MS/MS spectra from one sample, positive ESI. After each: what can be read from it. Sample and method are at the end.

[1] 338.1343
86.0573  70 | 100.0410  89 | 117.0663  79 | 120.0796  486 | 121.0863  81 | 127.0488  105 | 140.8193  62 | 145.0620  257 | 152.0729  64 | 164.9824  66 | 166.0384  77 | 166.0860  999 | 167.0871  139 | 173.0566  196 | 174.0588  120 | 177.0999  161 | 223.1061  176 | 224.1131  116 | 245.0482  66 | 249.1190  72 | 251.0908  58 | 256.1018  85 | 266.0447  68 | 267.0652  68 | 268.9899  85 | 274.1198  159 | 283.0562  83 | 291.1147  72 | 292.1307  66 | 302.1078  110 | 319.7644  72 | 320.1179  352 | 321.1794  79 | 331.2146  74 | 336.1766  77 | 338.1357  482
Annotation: Best ion formula, uncertain: C15H20N3O6+. A better scan would help confirm this. RT = 1.7 min

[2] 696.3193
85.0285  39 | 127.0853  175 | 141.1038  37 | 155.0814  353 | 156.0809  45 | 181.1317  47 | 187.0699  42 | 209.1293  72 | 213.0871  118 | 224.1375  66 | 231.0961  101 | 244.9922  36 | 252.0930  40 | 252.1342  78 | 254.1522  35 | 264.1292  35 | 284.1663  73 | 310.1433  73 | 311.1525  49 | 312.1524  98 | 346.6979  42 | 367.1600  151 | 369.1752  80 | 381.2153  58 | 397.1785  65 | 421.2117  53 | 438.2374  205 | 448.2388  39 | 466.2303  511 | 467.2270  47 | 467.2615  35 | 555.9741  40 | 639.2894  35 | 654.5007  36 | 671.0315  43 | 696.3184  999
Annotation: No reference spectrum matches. No confident formula. Small ions: 156.0809 C11H10N+, 155.0814 C7H11N2O2+, 85.0285 C4H5O2+. RT = 1.8 min

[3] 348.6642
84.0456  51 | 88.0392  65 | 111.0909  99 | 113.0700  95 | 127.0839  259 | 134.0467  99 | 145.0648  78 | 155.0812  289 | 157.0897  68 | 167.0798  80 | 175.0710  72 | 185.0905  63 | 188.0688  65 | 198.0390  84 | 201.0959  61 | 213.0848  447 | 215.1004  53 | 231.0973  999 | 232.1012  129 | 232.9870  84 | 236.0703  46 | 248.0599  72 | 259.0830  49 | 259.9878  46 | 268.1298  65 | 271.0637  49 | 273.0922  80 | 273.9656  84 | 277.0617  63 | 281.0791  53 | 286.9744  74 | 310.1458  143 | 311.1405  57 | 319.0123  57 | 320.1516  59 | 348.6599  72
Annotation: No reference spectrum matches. No confident formula. Small ions: 88.0392 C3H6NO2+. RT = 1.9 min

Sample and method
Organism: Homo sapiens
Instrument: maXis 4G
Preparation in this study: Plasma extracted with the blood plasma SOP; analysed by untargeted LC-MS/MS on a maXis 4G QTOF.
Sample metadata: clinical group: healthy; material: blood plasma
Data set: Nobel twin study blood plasma
